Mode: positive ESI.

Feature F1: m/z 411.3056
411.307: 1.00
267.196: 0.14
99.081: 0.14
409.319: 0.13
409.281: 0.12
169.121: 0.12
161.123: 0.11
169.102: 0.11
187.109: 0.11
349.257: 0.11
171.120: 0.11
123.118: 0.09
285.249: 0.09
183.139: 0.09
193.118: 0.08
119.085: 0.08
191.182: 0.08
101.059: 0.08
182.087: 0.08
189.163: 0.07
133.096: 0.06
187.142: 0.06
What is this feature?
Tentative composition C22H44NaO5+. This ion alone may not settle the call. Eluted at 431 s.

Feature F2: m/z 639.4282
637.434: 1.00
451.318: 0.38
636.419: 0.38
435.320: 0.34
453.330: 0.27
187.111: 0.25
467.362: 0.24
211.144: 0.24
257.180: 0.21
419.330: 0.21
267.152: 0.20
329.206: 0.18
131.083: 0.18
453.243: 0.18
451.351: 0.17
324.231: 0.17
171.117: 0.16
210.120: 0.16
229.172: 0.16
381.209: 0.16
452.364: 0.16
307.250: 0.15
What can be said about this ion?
Fragments with one fitting formula: 171.117 C13H15+. Eluted at 433 s.

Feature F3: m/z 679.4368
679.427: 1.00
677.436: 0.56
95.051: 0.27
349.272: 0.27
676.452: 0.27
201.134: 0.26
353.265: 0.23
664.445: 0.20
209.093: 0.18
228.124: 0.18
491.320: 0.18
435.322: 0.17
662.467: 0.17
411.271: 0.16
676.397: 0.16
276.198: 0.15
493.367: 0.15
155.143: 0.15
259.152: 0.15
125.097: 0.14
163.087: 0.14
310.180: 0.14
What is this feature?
Fragments with one fitting formula: 125.097 C8H13O+. Eluted at 434 s.

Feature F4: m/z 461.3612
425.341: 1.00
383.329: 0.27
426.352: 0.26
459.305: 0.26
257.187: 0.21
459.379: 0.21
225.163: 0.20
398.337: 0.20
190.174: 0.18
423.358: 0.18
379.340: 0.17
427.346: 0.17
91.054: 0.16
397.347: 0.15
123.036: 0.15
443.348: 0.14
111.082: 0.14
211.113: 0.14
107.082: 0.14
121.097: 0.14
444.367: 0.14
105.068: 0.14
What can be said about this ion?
The ion is C29H49O4+. Eluted at 435 s.

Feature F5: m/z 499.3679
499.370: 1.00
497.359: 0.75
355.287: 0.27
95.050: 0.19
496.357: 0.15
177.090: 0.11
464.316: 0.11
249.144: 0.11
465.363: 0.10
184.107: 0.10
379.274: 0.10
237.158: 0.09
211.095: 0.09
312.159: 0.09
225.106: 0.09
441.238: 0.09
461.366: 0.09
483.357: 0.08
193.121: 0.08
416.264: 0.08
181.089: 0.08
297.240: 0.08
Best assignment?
Fragments with one fitting formula: 95.050 C6H7O+. Eluted at 436 s.

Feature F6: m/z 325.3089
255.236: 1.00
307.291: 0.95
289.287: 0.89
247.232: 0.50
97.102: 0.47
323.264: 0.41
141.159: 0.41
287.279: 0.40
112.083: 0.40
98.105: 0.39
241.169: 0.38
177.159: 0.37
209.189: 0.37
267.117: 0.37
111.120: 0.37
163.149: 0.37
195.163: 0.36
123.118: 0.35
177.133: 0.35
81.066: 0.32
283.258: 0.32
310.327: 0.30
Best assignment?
Tentative composition C21H41O2+. Some main peaks are unassigned, so the spectrum may be mixed. Eluted at 438 s.

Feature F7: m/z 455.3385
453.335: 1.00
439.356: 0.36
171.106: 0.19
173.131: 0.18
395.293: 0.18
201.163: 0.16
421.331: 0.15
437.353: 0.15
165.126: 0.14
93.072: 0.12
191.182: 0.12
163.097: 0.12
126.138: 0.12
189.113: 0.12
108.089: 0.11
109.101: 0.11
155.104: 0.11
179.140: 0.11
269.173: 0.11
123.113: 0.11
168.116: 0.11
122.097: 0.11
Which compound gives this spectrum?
Fragments with one fitting formula: 122.097 C8H12N+, 109.101 C8H13+. Eluted at 440 s.

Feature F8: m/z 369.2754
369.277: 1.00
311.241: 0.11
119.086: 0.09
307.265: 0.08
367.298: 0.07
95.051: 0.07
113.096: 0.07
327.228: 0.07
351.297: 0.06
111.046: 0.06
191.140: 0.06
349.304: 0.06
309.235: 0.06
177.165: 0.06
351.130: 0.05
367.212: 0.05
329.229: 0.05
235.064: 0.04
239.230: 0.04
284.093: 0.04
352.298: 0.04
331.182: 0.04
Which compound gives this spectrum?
Neutral losses: C3H6 to 327.228. Fragments with one fitting formula: 119.086 C9H11+. Eluted at 443 s.

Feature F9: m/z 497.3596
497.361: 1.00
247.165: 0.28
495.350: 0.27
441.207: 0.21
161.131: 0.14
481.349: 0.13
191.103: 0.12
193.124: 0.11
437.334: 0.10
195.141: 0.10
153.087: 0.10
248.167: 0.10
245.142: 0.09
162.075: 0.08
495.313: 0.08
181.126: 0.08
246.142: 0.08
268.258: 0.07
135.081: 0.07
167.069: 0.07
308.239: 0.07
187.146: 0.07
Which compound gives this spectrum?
Tentative composition C30H50NaO4+. Eluted at 445 s.

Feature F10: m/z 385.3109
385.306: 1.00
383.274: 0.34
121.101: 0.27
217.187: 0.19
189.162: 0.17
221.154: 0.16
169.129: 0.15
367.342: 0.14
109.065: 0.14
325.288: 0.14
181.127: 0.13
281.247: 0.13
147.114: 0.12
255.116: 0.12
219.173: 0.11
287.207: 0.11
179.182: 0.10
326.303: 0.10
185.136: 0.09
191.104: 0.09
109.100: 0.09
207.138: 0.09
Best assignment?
Neutral losses: C2H4O2 to 325.288. Fragments with one fitting formula: 121.101 C9H13+. Eluted at 446 s.

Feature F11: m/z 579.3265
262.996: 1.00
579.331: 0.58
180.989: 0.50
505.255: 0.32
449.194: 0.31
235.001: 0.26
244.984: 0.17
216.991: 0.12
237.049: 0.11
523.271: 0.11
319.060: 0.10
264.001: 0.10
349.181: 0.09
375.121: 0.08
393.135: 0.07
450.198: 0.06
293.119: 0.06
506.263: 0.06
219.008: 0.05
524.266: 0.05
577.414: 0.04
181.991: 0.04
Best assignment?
Tentative composition C28H52O10P+. (p = 0.67). Eluted at 449 s.
Peaks:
m/z 579.331 precursor
m/z 505.255 C24H42O9P+ (loss of C4H10O)
m/z 449.194 C20H34O9P+
m/z 293.119 C19H17O3+
m/z 244.984 C8H6O7P+
m/z 180.989 C4H6O6P+

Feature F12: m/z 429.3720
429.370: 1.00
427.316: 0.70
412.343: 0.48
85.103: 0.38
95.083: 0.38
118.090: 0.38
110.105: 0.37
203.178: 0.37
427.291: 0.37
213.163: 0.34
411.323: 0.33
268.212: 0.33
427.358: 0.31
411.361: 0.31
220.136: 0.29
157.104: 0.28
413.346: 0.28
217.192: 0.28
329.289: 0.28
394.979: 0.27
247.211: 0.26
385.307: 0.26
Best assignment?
Tentative composition C29H49O2+. Some main peaks are unassigned, so the spectrum may be mixed. Eluted at 451 s.

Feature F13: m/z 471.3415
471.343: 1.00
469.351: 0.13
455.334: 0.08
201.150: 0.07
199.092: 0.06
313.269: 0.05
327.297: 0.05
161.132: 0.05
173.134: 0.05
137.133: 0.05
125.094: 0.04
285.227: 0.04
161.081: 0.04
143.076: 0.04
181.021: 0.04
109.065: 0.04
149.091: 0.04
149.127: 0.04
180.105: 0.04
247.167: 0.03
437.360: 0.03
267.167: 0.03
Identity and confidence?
Fragments with one fitting formula: 149.127 C6H17N2O2+, 149.091 C5H13N2O3+, 137.133 C10H17+. Eluted at 453 s.

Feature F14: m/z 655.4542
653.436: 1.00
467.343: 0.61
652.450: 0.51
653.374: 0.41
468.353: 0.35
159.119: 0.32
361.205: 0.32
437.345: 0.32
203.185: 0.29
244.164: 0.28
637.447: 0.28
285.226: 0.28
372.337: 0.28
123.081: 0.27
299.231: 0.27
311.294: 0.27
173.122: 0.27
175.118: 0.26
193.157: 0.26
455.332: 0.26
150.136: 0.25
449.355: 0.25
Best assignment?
Neutral losses: H2O to 637.447. Fragments with one fitting formula: 123.081 C8H11O+. Eluted at 454 s.

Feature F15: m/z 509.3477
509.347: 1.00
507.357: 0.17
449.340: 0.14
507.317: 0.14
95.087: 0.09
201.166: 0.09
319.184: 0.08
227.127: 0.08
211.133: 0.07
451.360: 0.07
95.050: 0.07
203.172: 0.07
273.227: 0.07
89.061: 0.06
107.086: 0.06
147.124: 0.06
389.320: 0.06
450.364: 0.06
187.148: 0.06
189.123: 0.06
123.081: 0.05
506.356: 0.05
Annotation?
Fragments with one fitting formula: 147.124 C5H15N4O+, 123.081 C8H11O+, 107.086 C8H11+, 95.087 C7H11+, 95.050 C6H7O+, 89.061 C4H9O2+. Often a marker: 89.061 (polyethylene glycol unit); isomers are possible. Eluted at 462 s.

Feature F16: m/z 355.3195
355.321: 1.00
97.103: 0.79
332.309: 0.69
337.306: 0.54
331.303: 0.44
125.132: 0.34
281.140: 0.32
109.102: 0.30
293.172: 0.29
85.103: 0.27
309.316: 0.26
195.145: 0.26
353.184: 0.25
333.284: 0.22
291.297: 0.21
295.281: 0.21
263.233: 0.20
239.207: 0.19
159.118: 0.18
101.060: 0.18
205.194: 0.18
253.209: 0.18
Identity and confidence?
Tentative composition C22H43O3+. Some main peaks are unassigned, so the spectrum may be mixed. Eluted at 462 s.

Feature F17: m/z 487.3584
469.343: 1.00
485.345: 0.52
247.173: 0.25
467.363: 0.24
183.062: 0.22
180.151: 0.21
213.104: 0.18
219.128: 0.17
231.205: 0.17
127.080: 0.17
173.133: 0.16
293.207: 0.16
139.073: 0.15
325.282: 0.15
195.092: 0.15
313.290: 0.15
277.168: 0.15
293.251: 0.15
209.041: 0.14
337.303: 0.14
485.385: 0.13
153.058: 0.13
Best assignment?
Fragments with one fitting formula: 173.133 C13H17+. Eluted at 462 s.

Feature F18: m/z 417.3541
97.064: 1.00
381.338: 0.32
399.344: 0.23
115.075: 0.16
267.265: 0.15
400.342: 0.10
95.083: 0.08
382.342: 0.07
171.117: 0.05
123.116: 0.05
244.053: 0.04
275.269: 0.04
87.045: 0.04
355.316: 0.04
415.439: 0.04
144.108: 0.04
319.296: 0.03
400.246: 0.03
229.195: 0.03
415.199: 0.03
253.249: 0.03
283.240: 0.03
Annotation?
Tentative composition C24H49O5+. A better scan would help confirm this. (p = 0.77). Eluted at 468 s.
Peaks:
m/z 399.344 C24H47O4+ (loss of H2O)
m/z 381.338 C24H45O3+ (loss of 2 H2O)
m/z 171.117 C13H15+
m/z 123.116 C9H15+
m/z 115.075 C6H11O2+
m/z 97.064 C6H9O+

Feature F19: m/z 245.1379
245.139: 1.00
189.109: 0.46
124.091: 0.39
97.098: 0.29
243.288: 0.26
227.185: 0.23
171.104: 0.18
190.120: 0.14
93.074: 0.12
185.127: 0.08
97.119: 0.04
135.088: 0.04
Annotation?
Tentative composition C12H21O5+. May be an in-source fragment. Some main peaks are unassigned, so the spectrum may be mixed. Eluted at 468 s.

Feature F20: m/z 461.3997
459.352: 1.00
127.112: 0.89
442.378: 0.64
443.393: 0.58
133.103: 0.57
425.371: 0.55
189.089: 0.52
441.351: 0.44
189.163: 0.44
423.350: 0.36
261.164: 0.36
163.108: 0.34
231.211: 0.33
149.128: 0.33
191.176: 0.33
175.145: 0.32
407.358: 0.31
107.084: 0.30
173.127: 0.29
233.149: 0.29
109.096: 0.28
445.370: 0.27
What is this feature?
Tentative composition C30H53O3+. Some main peaks are unassigned, so the spectrum may be mixed. Eluted at 471 s.

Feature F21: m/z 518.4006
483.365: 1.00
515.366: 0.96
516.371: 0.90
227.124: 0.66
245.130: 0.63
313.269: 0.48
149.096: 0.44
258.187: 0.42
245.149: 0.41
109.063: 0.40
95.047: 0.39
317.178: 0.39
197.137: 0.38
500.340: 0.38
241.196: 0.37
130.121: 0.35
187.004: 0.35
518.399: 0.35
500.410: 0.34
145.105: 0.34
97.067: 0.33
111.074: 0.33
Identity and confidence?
Tentative composition C28H56NO7+. A better scan would help confirm this. Some main peaks are unassigned, so the spectrum may be mixed. Eluted at 471 s.

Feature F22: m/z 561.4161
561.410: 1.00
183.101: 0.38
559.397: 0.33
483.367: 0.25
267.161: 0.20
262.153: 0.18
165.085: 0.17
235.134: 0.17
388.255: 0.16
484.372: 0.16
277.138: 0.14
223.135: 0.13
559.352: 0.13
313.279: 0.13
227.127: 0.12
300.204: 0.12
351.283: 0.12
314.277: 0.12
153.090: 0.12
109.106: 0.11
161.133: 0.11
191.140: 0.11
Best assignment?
Neutral losses: C6H6 to 483.367. Fragments with one fitting formula: 161.133 C12H17+. Eluted at 471 s.

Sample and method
MS platform: maXis
Sample: run type: blank
Title: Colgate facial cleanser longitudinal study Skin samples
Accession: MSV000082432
